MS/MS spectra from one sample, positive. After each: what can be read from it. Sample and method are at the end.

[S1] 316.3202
(55.0524,52)
(56.0568,125)
(57.0674,968)
(60.0437,261) "C2H6NO+"
(65.0388,219) "C5H5+"
(67.0552,135) "C5H7+"
(68.0501,291) "C4H6N+"
(70.0635,999) "C4H8N+"
(88.0767,143) "C4H10NO+"
(91.0543,406)
(115.0545,60)
(157.0847,98)
(168.0797,325)
(192.0584,101)
-> Likely formula C19H41NO2 ([M+H]+, ion C19H42NO2+). (p = 0.74). Elutes at 2.5 min.
Structure candidates for C19H41NO2 [M+H]+, most likely first: 2-[2-hydroxyethyl(pentadecyl)amino]ethanol, CCCCCCCCCCCCCCCN(CCO)CCO: 36%; other: 64%

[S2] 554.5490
(55.0541,51) "C4H7+"
(56.0557,29)
(57.0695,999) "C4H9+"
(58.0722,83)
(67.0517,49)
(69.0682,135) "C5H9+"
(70.0651,462)
(71.0844,354) "C5H11+"
(73.0256,49)
(74.0596,30)
(81.0686,87) "C6H9+"
(83.0843,65) "C6H11+"
(85.0992,62)
(88.0747,479)
(95.0858,66) "C7H11+"
(102.0906,172)
(106.0848,93)
(283.2525,26)
-> Tentative composition C35H72NO3+. (p = 0.88). Elutes at 2.5 min.

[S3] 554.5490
(55.0534,88) "C4H7+"
(57.0692,999) "C4H9+"
(58.0679,63)
(67.0530,61) "C5H7+"
(69.0689,89) "C5H9+"
(70.0640,357)
(71.0843,280) "C5H11+"
(72.0848,41)
(73.0291,66) "C3H5O2+"
(81.0681,62) "C6H9+"
(83.0865,38)
(85.0993,58) "C6H13+"
(88.0743,270)
(89.0718,26)
(102.0900,84)
(106.0854,58)
(119.0843,26)
(312.2836,26)
-> Tentative composition C35H72NO3+. (p = 0.88). Elutes at 2.5 min.

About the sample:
Species: Antarctic bacteria
Mass spectrometer: Agilent QTOF
Sample metadata: treatment: lipopolysaccharide (LPS); medium: YES
Title: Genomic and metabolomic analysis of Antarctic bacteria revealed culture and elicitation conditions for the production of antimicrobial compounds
